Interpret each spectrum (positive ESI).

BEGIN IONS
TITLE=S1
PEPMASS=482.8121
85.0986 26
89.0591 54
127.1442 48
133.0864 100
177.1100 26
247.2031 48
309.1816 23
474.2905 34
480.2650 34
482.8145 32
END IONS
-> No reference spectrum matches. Formula: undetermined. Low-mass fragments fit 133.0864 C6H13O3+, 89.0591 C4H9O2+. Elutes at 6.3 min.

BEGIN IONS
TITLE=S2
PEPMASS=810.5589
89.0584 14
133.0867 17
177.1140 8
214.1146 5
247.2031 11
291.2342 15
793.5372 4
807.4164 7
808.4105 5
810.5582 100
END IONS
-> Ion formula probably C41H80NO14+. This scan alone may not settle the call. Elutes at 6.3 min.

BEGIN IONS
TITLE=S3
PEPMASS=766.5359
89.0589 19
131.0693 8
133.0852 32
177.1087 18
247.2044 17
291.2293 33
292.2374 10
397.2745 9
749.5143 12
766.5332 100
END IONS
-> Ion formula probably C39H76NO13+. Elutes at 6.3 min.

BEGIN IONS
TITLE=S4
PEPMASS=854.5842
87.0441 11 C4H7O2+
89.0589 36 C4H9O2+
133.0840 27
165.0917 22 C10H13O2+
177.1108 25 C8H17O4+
247.2064 27 C17H27O+
248.2125 11
291.2308 16 C19H31O2+
292.2318 15
854.5872 100 precursor
END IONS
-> [M+NH4]+ of C43H80O15; best candidate, uncertain: CCCCCCCCCc1ccc(OCCOCCOCCOCCOCCOCCOCCOCCOCCOCCOCCOCCOCCOCCO)cc1. (p = 0.67). Elutes at 6.3 min.
Ranked candidates for C43H80O15 [M+NH4]+: CCCCCCCCCc1ccc(OCCOCCOCCOCCOCCOCCOCCOCCOCCOCCOCCOCCOCCOCCO)cc1, p=0.67; something else, p=0.33

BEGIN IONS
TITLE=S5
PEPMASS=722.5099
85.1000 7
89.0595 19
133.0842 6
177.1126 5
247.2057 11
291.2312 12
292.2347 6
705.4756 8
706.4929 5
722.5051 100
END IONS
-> [M+NH4]+ of C37H68O12; best candidate, uncertain: CCCCCCCCCc1ccc(OCCOCCOCCOCCOCCOCCOCCOCCOCCOCCOCCO)cc1. Elutes at 6.3 min.

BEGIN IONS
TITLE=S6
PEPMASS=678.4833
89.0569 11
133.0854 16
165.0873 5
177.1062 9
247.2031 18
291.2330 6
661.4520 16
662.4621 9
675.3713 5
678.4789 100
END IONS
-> Ion formula probably C35H68NO11+. This scan alone may not settle the call. Elutes at 6.4 min.

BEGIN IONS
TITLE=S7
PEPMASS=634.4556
89.0595 16 C4H9O2+
133.0859 24 C6H13O3+
147.0795 5 C10H11O+
177.1143 6 C11H15NO+•
247.2037 8 C17H27O+
291.2319 11 C19H31O2+
553.2946 6
617.4213 21 C33H61O10+ (NH3 lost)
618.4311 10
634.4532 100 precursor
END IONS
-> Ion formula probably C33H64NO10+. Class: Phenol ethers. (p = 0.90). Elutes at 6.4 min.

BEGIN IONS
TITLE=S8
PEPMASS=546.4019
89.0586 19
133.0852 24
231.2090 14 C17H27+
247.2034 16
291.2342 19
403.2274 19
471.2957 11
529.3745 81 C29H53O8+ (NH3 lost)
530.3790 28
546.3981 100 precursor
END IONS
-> Ion C29H56NO8+, likely [M+NH4]+ of C29H52O8; structure open. This scan alone may not settle the call. (p = 0.72). Elutes at 6.4 min.
Ranked candidates for C29H52O8 [M+NH4]+: CCCCCCCCCc1ccc(OCCOCCOCCOCCOCCOCCOCCO)cc1, p=0.37; CC(C)CCCCCCc1ccc(OCCOCCOCCOCCOCCOCCOCCO)cc1, p=0.07; CCCCCCCCCc1ccccc1OCCOCCOCCOCCOCCOCCOCCO, p=0.04; something else, p=0.52

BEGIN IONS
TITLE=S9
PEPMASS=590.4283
89.0602 17
121.0631 9
133.0847 20
165.0928 8
177.1126 11
247.2045 14 C17H27O+
291.2302 14 C19H31O2+
573.4001 40 C31H57O9+ (NH3 lost)
574.4029 13
590.4247 100 precursor
END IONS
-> Ion C31H60NO9+, likely [M+NH4]+ of C31H56O9; structure open. (p = 0.75). Elutes at 6.4 min.
Ranked candidates for C31H56O9 [M+NH4]+: CCCCCCC(C)(C)c1ccc(OCCOCCOCCOCCOCCOCCOCCOCCO)cc1, p=0.19; CCCCCCCCCc1ccc(OCCOCCOCCOCCOCCOCCOCCOCCO)cc1, p=0.18; something else, p=0.63

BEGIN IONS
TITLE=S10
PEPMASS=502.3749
89.0588 21
121.0638 18 C8H9O+
133.0856 21
165.0876 10
247.2022 18
291.2313 19
359.2084 27
485.3475 100 C27H49O7+ (NH3 lost)
486.3534 29
502.3747 55 precursor
END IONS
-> Ion C27H52NO7+, likely [M+NH4]+ of C27H48O7; structure open. (p = 0.85). Elutes at 6.4 min.
Ranked candidates for C27H48O7 [M+NH4]+: CCCCCCC(C)(C)c1ccc(OCCOCCOCCOCCOCCOCCO)cc1, p=0.13; CCCCCCCCCc1ccc(OCCOCCOCCOCCOCCOCCO)cc1, p=0.12; something else, p=0.75

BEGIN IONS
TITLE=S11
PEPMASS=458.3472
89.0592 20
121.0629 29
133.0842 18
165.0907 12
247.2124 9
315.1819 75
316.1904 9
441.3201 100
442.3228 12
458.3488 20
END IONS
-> Ion formula probably C25H48NO6+. This scan alone may not settle the call. Elutes at 6.4 min.

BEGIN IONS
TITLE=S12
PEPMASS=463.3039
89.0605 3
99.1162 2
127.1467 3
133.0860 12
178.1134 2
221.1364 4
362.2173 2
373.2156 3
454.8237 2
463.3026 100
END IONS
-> Ion formula probably C25H44NaO6+. Another ion of the same compound would help confirm this. Elutes at 6.5 min.

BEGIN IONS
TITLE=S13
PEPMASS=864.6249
89.0596 13 C4H9O2+
99.1169 4 C7H15+
131.0712 5
133.0848 26 C6H13O3+
177.1137 5 C11H15NO+•
213.2091 4
301.2711 4
809.4061 4
847.5920 10 C42H87O16+ (NH3 lost)
864.6259 100 precursor
END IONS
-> Ion formula probably C42H90NO16+. (p = 0.74). Elutes at 6.5 min.

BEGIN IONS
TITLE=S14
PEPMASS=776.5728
89.0591 16 C4H9O2+
90.0642 4
117.0911 4 C6H13O2+
133.0860 22 C6H13O3+
169.1955 5 C12H25+
177.1103 7
351.2484 3
759.5435 8 C38H79O14+ (NH3 lost)
760.5543 4
776.5723 100 precursor
END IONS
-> Ion C38H82NO14+, likely [M+NH4]+ of C38H78O14; structure open. (p = 0.74). Elutes at 6.5 min.
Ranked candidates for C38H78O14 [M+NH4]+: CCCCCCCCCCCCOCCOCCOCCOCCOCCOCCOCCOCCOCCOCCOCCOCCOCCO, p=0.34; something else, p=0.66

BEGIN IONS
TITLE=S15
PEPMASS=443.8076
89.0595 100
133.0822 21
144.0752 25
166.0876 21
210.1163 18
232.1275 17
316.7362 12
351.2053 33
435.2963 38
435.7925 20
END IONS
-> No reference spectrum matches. Formula: undetermined. Low-mass fragments fit 89.0595 C4H9O2+. Elutes at 6.5 min.

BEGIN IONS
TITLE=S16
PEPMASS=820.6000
89.0583 21
133.0856 36 C6H13O3+
169.1949 11 C12H25+
175.0945 4
177.1111 16 C8H17O4+
213.2193 9
763.4047 4
803.5972 4
804.5755 6
820.6010 100 precursor
END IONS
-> Ion formula probably C40H86NO15+. This scan alone may not settle the call. (p = 0.72). Elutes at 6.5 min.
Ranked candidates for C40H82O15 [M+NH4]+: CCCCCCCCCCCCOCCOCCOCCOCCOCCOCCOCCOCCOCCOCCOCCOCCOCCOCCO, p=0.27; CCCCCCOCCOCCOCCOCCOCCOCCOCCOCCOCCOCCOCCOCCOCCOCCOCCCCCC, p=0.10; something else, p=0.63

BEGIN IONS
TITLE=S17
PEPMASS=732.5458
87.0416 9
89.0594 35 C4H9O2+
133.0867 25 C6H13O3+
134.0927 5
161.1263 5
177.1123 12 C8H17O4+
715.5182 11 C36H75O13+ (NH3 lost)
716.5317 5
730.4881 12
732.5464 100 precursor
END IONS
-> [M+NH4]+ of C36H74O13; a weak lead is CCCCCCCCCCCCOCCOCCOCCOCCOCCOCCOCCOCCOCCOCCOCCOCCO or something close to it. Class: Organooxygen compounds. This scan alone may not settle the call. (p = 0.51). Elutes at 6.5 min.
Ranked candidates for C36H74O13 [M+NH4]+: CCCCCCCCCCCCOCCOCCOCCOCCOCCOCCOCCOCCOCCOCCOCCOCCO, p=0.38; something else, p=0.62

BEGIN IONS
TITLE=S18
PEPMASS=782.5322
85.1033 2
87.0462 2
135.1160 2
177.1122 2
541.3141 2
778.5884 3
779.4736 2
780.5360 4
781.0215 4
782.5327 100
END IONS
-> Ion formula probably C43H77NO9P+. Elutes at 6.5 min.

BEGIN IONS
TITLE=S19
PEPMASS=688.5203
89.0602 21 C4H9O2+
90.0609 4
133.0840 19
177.1108 10 C8H17O4+
257.2484 4 C16H33O2+
671.4890 15 C34H71O12+ (NH3 lost)
672.4897 11 C33H70NO12+ (CH4 lost)
685.4115 4
685.4596 3
688.5202 100 precursor
END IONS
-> The ion is C34H74NO12+. Class: Organooxygen compounds. This scan alone may not settle the call. (p = 0.97). Elutes at 6.6 min.

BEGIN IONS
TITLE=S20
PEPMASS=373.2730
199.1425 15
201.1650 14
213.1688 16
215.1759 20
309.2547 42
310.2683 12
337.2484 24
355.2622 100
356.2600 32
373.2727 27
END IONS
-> The ion is C24H37O3+. Elutes at 6.6 min.

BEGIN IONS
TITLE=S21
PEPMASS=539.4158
85.1018 24 C6H13+
87.0446 16 C4H7O2+
89.0597 100 C4H9O2+
133.0840 61
135.0933 13
177.1106 40
257.2459 17 C16H33O2+
265.1611 13
371.2249 16 C16H35O9+
539.4161 91 precursor
END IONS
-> Ion C28H59O9+, likely [M+H]+ of C28H58O9; structure open. This scan alone may not settle the call. (p = 0.84). Elutes at 6.6 min.
Ranked candidates for C28H58O9 [M+H]+: Octaethylene glycol monododecyl ether, CCCCCCCCCCCCOCCOCCOCCOCCOCCOCCOCCOCCO, p=0.40; CCCCCCOCCOCCOCCOCCOCCOCCOCCOCCOCCCCCC, p=0.04; CCCCCCCCCCCCC(O)COCCOCCOCCOCCOCCOCCOCCO, p=0.04; something else, p=0.52

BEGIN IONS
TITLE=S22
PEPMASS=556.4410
85.1006 5 C6H13+
89.0600 20 C4H9O2+
133.0842 22
177.1098 8
257.2459 4 C16H33O2+
301.2713 4 C18H37O3+
371.2283 8 C16H35O9+
539.4146 56 C28H59O9+ (NH3 lost)
540.4181 11
556.4421 100 precursor
END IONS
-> [M+NH4]+ of C28H58O9; a weak lead is Octaethylene glycol monododecyl ether, CCCCCCCCCCCCOCCOCCOCCOCCOCCOCCOCCOCCO or something close to it. Class: Organooxygen compounds. (p = 0.63). Elutes at 6.6 min.
Ranked candidates for C28H58O9 [M+NH4]+: Octaethylene glycol monododecyl ether, CCCCCCCCCCCCOCCOCCOCCOCCOCCOCCOCCOCCO, p=0.63; something else, p=0.37

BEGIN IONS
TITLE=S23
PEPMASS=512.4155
85.1006 11 C6H13+
89.0595 33 C4H9O2+
133.0847 38 C6H13O3+
169.1933 9
177.1106 18
257.2460 9 C16H33O2+
327.1981 15
495.3884 100 C26H55O8+ (NH3 lost)
496.3944 26
512.4166 83 precursor
END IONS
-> [M+NH4]+ of C26H54O8; a weak lead is Dodecylheptaglycol, CCCCCCCCCCCCOCCOCCOCCOCCOCCOCCOCCO or something close to it. Class: Organooxygen compounds. (p = 0.68). Elutes at 6.6 min.
Ranked candidates for C26H54O8 [M+NH4]+: Dodecylheptaglycol, CCCCCCCCCCCCOCCOCCOCCOCCOCCOCCOCCO, p=0.68; something else, p=0.32

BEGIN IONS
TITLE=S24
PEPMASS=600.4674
85.1012 5 C6H13+
89.0589 25 C4H9O2+
117.0913 4 C6H13O2+
133.0857 22 C6H13O3+
169.1942 5 C12H25+
177.1088 11
257.2447 5
583.4406 29 C30H63O10+ (NH3 lost)
584.4467 9
600.4694 100 precursor
END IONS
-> [M+NH4]+ of C30H62O10; a weak lead is Polidocanol, CCCCCCCCCCCCOCCOCCOCCOCCOCCOCCOCCOCCOCCO or something close to it. This scan alone may not settle the call. (p = 0.58). Elutes at 6.6 min.
Ranked candidates for C30H62O10 [M+NH4]+: Polidocanol, CCCCCCCCCCCCOCCOCCOCCOCCOCCOCCOCCOCCOCCO, p=0.58; something else, p=0.42

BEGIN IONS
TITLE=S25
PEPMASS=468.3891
89.0588 36
133.0857 15
177.1114 19
205.1913 7
257.2465 11 C16H33O2+
283.1754 12 C12H27O7+
407.2346 7
451.3637 100 C24H51O7+ (NH3 lost)
452.3660 22
468.3879 30 precursor
END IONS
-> [M+NH4]+ of C24H50O7; a weak lead is Hexaethylene glycol monododecyl ether, CCCCCCCCCCCCOCCOCCOCCOCCOCCOCCO or something close to it. Class: Organooxygen compounds. (p = 0.68). Elutes at 6.6 min.
Ranked candidates for C24H50O7 [M+NH4]+: Hexaethylene glycol monododecyl ether, CCCCCCCCCCCCOCCOCCOCCOCCOCCOCCO, p=0.68; something else, p=0.32

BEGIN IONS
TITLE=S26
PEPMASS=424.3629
89.0585 35
133.0850 28
177.1118 15
239.1486 21 C10H23O6+
257.2424 5
301.2440 4
407.3340 100 C22H47O6+ (NH3 lost)
408.3376 26
409.3410 7
424.3593 17 precursor
END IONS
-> [M+NH4]+ of C22H46O6; probably Laureth-5, CCCCCCCCCCCCOCCOCCOCCOCCOCCO or a near isomer. Class: Organooxygen compounds. (p = 0.77). Elutes at 6.6 min.
Ranked candidates for C22H46O6 [M+NH4]+: Laureth-5, CCCCCCCCCCCCOCCOCCOCCOCCOCCO, p=0.77; CCCCCCCCC(C)CCOCCOCCOCCOCCOCCO, p=0.03; something else, p=0.20

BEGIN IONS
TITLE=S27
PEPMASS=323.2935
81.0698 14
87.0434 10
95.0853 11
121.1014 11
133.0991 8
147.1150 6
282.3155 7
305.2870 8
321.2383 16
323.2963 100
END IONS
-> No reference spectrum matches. Formula: undetermined. Low-mass fragments fit 121.1014 C9H13+, 95.0853 C7H11+, 87.0434 C4H7O2+, 81.0698 C6H9+. Elutes at 6.6 min.

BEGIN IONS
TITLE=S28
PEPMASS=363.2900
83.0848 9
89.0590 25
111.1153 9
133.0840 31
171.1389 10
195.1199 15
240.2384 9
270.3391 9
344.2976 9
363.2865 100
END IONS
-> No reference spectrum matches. Formula: undetermined. Low-mass fragments fit 89.0590 C4H9O2+, 83.0848 C6H11+. Elutes at 6.7 min.

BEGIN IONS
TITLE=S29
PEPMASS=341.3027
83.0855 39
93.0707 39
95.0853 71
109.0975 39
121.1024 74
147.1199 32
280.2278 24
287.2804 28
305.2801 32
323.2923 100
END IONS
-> The ion is C21H41O3+. This scan alone may not settle the call. Elutes at 6.7 min.

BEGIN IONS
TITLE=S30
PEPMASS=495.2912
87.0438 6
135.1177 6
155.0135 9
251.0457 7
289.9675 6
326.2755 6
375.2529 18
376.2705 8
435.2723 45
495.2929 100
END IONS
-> The ion is C25H44NaO8+. This scan alone may not settle the call. Elutes at 6.7 min.

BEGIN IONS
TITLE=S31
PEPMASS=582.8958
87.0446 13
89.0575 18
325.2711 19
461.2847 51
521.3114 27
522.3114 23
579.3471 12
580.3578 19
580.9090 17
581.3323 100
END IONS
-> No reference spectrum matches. Formula: undetermined. Low-mass fragments fit 87.0446 C4H7O2+. Elutes at 6.7 min.

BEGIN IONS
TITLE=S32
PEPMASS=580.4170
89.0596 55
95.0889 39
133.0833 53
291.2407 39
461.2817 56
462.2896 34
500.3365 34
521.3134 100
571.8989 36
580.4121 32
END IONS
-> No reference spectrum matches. Formula: undetermined. Low-mass fragments fit 89.0596 C4H9O2+. Elutes at 6.7 min.

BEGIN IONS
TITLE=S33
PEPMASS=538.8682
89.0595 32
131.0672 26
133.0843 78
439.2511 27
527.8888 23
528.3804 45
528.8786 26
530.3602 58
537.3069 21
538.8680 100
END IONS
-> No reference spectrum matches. Formula: undetermined. Low-mass fragments fit 89.0595 C4H9O2+. Elutes at 6.7 min.

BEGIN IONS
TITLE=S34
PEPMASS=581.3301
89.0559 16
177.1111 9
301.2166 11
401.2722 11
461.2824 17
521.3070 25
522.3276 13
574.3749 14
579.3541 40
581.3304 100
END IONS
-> Ion formula probably C31H49O10+. This scan alone may not settle the call. Elutes at 6.7 min.

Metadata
Organism or sample type: Homo sapiens
Instrument: maXis
Study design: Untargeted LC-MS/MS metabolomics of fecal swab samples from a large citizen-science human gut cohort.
Run details: extract: 90% ethanol, resuspended in 50% methanol; clinical group: healthy; material: feces
Data set: AmericanGut3K dataset
Tags: Fecal
